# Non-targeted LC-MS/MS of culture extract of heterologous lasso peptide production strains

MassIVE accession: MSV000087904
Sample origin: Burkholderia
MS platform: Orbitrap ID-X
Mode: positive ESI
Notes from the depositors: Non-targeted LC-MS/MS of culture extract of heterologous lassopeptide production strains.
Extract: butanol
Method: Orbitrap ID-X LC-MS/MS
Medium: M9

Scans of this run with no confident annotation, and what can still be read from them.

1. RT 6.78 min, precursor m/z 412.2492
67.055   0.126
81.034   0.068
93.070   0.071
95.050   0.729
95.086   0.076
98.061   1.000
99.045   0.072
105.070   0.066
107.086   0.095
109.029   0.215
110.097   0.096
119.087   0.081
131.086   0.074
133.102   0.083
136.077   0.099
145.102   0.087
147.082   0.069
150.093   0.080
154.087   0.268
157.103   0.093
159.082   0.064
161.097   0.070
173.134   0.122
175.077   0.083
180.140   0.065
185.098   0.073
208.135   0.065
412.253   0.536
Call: Low-mass fragments fit 105.070 C8H9+, 99.045 C5H7O2+, 98.061 C5H8NO+, 95.086 C7H11+, 95.050 C6H7O+, 93.070 C7H9+, 81.034 C5H5O+, 67.055 C5H7+.

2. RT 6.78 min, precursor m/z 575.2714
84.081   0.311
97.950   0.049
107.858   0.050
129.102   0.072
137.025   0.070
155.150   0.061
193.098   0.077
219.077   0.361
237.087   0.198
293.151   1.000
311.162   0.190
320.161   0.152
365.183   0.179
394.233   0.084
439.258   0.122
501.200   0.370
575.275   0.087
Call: Low-mass fragments fit 129.102 C6H13N2O+, 84.081 C5H10N+.

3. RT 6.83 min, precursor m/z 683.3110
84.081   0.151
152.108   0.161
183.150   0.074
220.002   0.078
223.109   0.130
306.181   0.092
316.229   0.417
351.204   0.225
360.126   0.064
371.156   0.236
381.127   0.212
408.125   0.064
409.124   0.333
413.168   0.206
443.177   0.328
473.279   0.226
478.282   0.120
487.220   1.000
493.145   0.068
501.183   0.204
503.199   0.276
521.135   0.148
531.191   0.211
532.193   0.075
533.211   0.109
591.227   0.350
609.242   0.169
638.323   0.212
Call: Low-mass fragments fit 152.108 C9H14NO+, 84.081 C5H10N+.

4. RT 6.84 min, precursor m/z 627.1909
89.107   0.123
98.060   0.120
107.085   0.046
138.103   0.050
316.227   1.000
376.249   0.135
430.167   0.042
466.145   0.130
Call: Low-mass fragments fit 138.103 C7H12N3+, 98.060 C5H8NO+, 89.107 C4H13N2+.

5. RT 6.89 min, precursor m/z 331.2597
70.065   0.484 C4H8N+
115.087   1.000 C5H11N2O+
116.071   0.142 C5H10NO2+
136.076   0.042 C8H10NO+
Call: Tentatively 3-hydroxylauroyl ornithine, CCCCCCCCCC(O)CC(=O)NC(CCCN)C(=O)O or a related isomer (C17H34N2O4, [M+H]+).
Structure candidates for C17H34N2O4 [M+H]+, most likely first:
- 3-hydroxylauroyl ornithine, CCCCCCCCCC(O)CC(=O)NC(CCCN)C(=O)O (0.59)
- none of these (0.41)

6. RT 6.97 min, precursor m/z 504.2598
93.070   0.109 C7H9+
95.049   0.116 C6H7O+
98.060   0.927 C5H8NO+
99.044   0.252 C5H7O2+
110.096   0.500 C7H12N+
128.107   0.591 C7H14NO+
136.076   0.270 C8H10NO+
141.054   0.154 C7H9O3+
147.081   0.135 C10H11O+
154.086   1.000 C8H12NO2+
159.080   0.232 C11H11O+
175.076   0.470 C11H11O2+
180.138   0.279 C11H18NO+
189.091   0.219 C12H13O2+
190.123   0.124 C12H16NO+
193.086   0.132 C11H13O3+
201.091   0.135 C13H13O2+
208.134   0.790 C12H18NO2+
217.087   0.161 C13H13O3+
253.123   0.256 C17H17O2+
267.139   0.118
268.155   0.450 C14H22NO4+
293.155   0.447
311.166   0.158
328.193   0.135
408.219   0.271
426.230   0.921
444.240   0.938
Call: C27H38NO8+; most likely C27H37NO8 as [M+H]+. No structure assigned.

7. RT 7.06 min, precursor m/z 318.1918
74.916   0.054
79.054   0.071 C6H7+
81.070   0.202 C6H9+
93.070   0.178 C7H9+
95.049   0.067 C6H7O+
95.085   0.163 C7H11+
96.127   0.057
98.060   1.000 C5H8NO+
99.044   0.067 C5H7O2+
105.070   0.130 C8H9+
105.845   0.055
107.085   0.107 C8H11+
109.065   0.076 C7H9O+
119.086   0.119 C9H11+
121.101   0.144 C9H13+
133.102   0.085 C10H13+
143.086   0.107 C11H11+
145.101   0.196 C11H13+
154.086   0.062 C8H12NO2+
159.118   0.082
164.106   0.076 C10H14NO+
177.852   0.073
184.941   0.055
208.134   0.099 C12H18NO2+
Call: Tentative composition C15H28NO6+.

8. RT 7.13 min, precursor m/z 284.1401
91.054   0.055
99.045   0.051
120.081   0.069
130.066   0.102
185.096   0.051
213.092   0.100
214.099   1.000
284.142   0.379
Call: The ion is C19H19NNa+. Possibly formed in the source. Some main peaks are unassigned, so the spectrum may be mixed.

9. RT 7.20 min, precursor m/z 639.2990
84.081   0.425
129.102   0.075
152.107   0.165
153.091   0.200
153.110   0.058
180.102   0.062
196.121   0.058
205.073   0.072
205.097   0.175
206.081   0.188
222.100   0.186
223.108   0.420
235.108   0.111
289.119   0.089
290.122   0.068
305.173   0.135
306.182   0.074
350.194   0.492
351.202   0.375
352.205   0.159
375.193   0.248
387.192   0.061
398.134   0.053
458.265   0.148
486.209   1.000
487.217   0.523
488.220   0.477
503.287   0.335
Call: Low-mass fragments fit 152.107 C9H14NO+, 129.102 C6H13N2O+, 84.081 C5H10N+.

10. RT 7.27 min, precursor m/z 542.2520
72.080   0.057 C4H10N+
93.070   0.046 C7H9+
98.060   0.754 C5H8NO+
99.044   0.101 C5H7O2+
107.085   0.060 C8H11+
110.096   0.125 C7H12N+
119.085   0.054 C9H11+
128.106   0.145 C7H14NO+
136.075   0.083 C8H10NO+
145.101   0.067 C11H13+
147.116   0.044 C11H15+
150.091   0.055 C9H12NO+
154.086   0.334 C8H12NO2+
171.116   0.050 C13H15+
173.132   0.057 C13H17+
180.138   0.059 C11H18NO+
183.149   0.087
208.133   0.167 C12H18NO2+
213.087   0.058
268.154   0.126 C14H22NO4+
295.169   0.043 C20H23O2+
330.207   0.045 C20H28NO3+
332.222   0.050 C20H30NO3+
410.234   0.057 C25H32NO4+
428.243   0.164 C25H34NO5+
446.253   0.256 C25H36NO6+ (loss of C2H5ClO2)
482.230   1.000 C25H37ClNO6+ (loss of C2H4O2)
542.255   0.082 precursor
Call: C27H41ClNO8+; most likely C27H40ClNO8 as [M+H]+. No structure assigned.

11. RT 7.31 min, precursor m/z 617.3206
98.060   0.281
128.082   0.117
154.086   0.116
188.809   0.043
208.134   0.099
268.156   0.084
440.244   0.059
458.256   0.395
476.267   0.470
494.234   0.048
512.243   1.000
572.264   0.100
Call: Low-mass fragments fit 154.086 C8H12NO2+, 128.082 C5H10N3O+, 98.060 C5H8NO+.

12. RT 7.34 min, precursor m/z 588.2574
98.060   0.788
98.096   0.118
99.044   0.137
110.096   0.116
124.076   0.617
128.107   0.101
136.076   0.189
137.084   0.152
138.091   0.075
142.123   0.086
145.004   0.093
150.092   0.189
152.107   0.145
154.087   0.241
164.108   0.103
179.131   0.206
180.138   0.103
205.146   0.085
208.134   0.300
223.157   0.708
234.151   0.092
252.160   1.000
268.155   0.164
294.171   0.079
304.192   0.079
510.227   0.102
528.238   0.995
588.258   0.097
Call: Tentative formulas, best first: C32H39NNaO8+ 0.25. Low-mass fragments fit 164.108 C10H14NO+, 154.087 C8H12NO2+, 152.107 C9H14NO+, 150.092 C9H12NO+, 142.123 C8H16NO+, 138.091 C8H12NO+, 136.076 C8H10NO+, 128.107 C7H14NO+, 124.076 C7H10NO+, 110.096 C7H12N+, 98.096 C6H12N+, 98.060 C5H8NO+.

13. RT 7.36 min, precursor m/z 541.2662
72.081   0.043 C4H10N+
84.081   0.645 C5H10N+
129.102   0.108 C6H13N2O+
198.160   0.050 C10H20N3O+
208.097   1.000 C11H14NO3+
259.144   0.075 C15H19N2O2+
265.119   0.057 C13H17N2O4+
277.155   0.152 C15H21N2O3+
291.171   0.252 C16H23N2O3+
301.154   0.048 C17H21N2O3+
318.181   0.045 C17H24N3O3+
405.250   0.109 C21H33N4O4+
454.198   0.122 C24H28N3O6+ (loss of C4H9NO)
472.207   0.081 C24H30N3O7+ (loss of C4H7N)
541.265   0.055 precursor
Call: Tentative composition C28H37N4O7+. Another ion of the same compound would help confirm this.

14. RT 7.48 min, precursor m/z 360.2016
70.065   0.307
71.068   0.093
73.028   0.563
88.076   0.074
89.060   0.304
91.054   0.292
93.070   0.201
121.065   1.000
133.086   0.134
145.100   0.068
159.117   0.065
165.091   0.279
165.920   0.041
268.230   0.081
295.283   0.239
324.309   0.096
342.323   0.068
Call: Tentative formulas, best first: C17H30NO7+ 0.44. Low-mass fragments fit 165.091 C10H13O2+, 159.117 C12H15+, 133.086 C6H13O3+, 121.065 C8H9O+, 93.070 C7H9+, 91.054 C7H7+, 89.060 C4H9O2+, 88.076 C4H10NO+, 73.028 C3H5O2+, 70.065 C4H8N+.

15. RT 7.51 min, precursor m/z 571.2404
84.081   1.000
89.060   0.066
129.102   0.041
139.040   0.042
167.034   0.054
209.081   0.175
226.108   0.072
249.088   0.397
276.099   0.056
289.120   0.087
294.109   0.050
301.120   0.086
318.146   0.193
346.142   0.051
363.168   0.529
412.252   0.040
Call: Low-mass fragments fit 89.060 C4H9O2+, 84.081 C5H10N+.
